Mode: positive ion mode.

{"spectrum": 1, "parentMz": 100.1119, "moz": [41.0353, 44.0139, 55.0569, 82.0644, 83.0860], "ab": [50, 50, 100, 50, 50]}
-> Ion formula C6H14N+; adduct and structure open. Some main peaks are unassigned, so the spectrum may be mixed. Observed at 233 s.

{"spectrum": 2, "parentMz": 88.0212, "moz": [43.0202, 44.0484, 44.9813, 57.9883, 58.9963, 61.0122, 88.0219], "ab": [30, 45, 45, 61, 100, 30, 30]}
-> Ion formula C3H6NS+; adduct and structure open. May be an in-source fragment. Observed at 234 s.

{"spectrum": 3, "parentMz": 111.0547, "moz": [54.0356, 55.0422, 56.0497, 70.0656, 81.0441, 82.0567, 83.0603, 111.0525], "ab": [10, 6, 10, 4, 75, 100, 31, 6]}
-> Ion C5H7N2O+, likely [M+H]+ of C5H6N2O; structure open. Observed at 235 s.

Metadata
Organism or sample type: Homo sapiens
Instrument: ABI Sciex 6600 TripleTOF
Material: Cultured cells
Genotype: wild type
Strain: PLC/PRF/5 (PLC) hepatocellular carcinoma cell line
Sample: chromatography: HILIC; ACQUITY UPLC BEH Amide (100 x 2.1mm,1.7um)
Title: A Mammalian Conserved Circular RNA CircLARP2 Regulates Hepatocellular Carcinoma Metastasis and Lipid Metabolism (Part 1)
